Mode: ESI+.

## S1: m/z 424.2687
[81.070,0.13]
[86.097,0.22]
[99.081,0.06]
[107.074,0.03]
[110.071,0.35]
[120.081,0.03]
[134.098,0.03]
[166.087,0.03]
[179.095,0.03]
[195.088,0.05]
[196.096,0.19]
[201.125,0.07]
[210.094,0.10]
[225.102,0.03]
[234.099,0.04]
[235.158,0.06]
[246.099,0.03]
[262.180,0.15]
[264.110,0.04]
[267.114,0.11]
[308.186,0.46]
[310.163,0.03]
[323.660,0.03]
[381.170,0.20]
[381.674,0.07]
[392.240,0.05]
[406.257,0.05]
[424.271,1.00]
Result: Best ion formula, uncertain: C23H38NO6+. A better scan would help confirm this. RT = 508 s Collision energy 32.

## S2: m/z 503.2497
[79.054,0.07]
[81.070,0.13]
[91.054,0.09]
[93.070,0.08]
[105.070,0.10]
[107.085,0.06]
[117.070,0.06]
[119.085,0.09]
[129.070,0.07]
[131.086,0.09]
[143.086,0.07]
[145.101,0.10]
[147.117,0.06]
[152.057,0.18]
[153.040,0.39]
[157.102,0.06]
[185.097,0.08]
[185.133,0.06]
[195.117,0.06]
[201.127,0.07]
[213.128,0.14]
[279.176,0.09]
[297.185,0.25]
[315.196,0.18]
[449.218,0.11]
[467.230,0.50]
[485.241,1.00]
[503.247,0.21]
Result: Mass differences fit H2O to 485.241, 2 H2O to 467.230, 3 H2O to 449.218. Low-mass fragments fit 157.102 C12H13+, 147.117 C11H15+, 145.101 C11H13+, 143.086 C11H11+, 131.086 C10H11+, 129.070 C10H9+, 119.085 C9H11+, 117.070 C9H9+, 107.085 C8H11+, 105.070 C8H9+, 93.070 C7H9+, 91.054 C7H7+, 81.070 C6H9+, 79.054 C6H7+. RT = 509 s Collision energy 32.

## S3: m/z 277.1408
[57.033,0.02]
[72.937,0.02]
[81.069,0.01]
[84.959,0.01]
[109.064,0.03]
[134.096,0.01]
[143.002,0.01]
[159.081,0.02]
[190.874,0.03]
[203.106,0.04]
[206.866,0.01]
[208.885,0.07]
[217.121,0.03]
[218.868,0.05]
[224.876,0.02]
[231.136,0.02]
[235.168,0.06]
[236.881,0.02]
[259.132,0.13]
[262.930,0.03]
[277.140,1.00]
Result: Reads as inorganic or metal-containing ion. A better scan would help confirm this. (p = 0.78). RT = 509 s Collision energy 32.

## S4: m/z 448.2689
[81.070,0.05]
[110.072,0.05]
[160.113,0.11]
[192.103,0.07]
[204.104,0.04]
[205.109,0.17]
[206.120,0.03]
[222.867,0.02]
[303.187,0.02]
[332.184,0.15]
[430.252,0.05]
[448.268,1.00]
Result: Best ion formula, uncertain: C25H38NO6+. Another ion of the same compound would help confirm this. (p = 0.56). RT = 511 s Collision energy 32.
Assigned peaks: 448.268 = C25H38NO6+ precursor; 205.109 = C12H15NO2+•; 192.103 = C11H14NO2+; 160.113 = C11H14N+; 81.070 = C6H9+

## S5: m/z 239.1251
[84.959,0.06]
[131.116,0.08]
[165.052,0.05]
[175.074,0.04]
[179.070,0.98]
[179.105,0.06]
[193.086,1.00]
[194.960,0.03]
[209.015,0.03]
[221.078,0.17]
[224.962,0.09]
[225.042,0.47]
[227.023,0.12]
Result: Reads as siloxane background ion. A better scan would help confirm this. (p = 0.93) The spectrum may be mixed. RT = 511 s Collision energy 32.

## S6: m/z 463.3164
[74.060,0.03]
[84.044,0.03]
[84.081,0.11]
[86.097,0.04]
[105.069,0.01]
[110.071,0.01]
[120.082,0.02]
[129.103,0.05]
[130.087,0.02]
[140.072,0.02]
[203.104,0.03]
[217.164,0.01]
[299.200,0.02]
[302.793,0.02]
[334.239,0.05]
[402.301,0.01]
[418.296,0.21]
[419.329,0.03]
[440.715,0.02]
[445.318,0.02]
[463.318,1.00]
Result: Best ion formula, uncertain: C26H43N2O5+. A better scan would help confirm this. (p = 0.73). RT = 512 s Collision energy 32.
Assigned peaks: 463.318 = C26H43N2O5+ precursor; 418.296 = C25H40NO4+ (CH3NO lost); 402.301 = C25H40NO3+ (CH3NO2 lost); 334.239 = C20H32NO3+ (C6H11NO2 lost); 299.200 = C20H27O2+ (C6H16N2O3 lost); 140.072 = C7H10NO2+; 130.087 = C6H12NO2+; 129.103 = C6H13N2O+; 120.082 = C8H10N+; 86.097 = C5H12N+; 84.081 = C5H10N+; 84.044 = C4H6NO+; 74.060 = C3H8NO+

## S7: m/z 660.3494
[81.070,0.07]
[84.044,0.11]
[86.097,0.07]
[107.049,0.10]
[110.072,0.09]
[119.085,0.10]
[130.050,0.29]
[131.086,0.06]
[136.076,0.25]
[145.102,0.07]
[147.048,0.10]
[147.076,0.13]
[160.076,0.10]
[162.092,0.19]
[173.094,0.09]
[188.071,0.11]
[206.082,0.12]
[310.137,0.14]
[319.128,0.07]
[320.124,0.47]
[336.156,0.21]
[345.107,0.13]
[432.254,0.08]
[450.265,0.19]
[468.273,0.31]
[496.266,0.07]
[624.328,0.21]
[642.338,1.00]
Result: Mass differences fit H2O to 642.338, 2 H2O to 624.328. Formula candidates: C40H48F2NO5+ (score 0.65, explains 92%); C34H50N3O10+ (score 0.35, explains 89%). Assuming C40H48F2NO5+: assigned ions: 642.338 C40H46F2NO4+, 624.328 C40H44F2NO3+, 468.273 C28H38NO5+, 336.156 C22H20F2N+, 320.124 C21H16F2N+, 206.082 C8H13FNO4+, 160.076 C10H10NO+, 136.076 C8H10NO+, 130.050 C5H8NO3+, 119.085 C9H11+, 107.049 C7H7O+, 86.097 C5H12N+, 84.044 C4H6NO+, 81.070 C6H9+. RT = 512 s Collision energy 32.

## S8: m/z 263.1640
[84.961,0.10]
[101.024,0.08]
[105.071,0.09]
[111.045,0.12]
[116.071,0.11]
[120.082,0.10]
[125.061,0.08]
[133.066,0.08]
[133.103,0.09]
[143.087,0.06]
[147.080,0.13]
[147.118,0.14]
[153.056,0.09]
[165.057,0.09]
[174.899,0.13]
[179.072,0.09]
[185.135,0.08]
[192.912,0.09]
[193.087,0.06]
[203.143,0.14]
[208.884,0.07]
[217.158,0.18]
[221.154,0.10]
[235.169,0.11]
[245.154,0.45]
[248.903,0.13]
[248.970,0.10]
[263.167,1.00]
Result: Mass differences fit H2O to 245.154, CO to 235.169, CH2O2 to 217.158, C2H4O2 to 203.143. RT = 512 s Collision energy 32.

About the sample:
Organism: Homo sapiens
Mass spectrometer: Thermo Q Exactive HF-X Orbitrap
Preparation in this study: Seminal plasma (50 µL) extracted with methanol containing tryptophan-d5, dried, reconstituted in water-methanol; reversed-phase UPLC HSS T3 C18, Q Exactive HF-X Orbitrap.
Material: seminal plasma
Birth outcome: Not-live birth
Clinical group: normal semen quality
Run details: seminal quality: NSQ; chromatography: Reversed phase; Acquity UPLC HSS T3 C18 (100 x 2.1mm, 1.8um)
Study: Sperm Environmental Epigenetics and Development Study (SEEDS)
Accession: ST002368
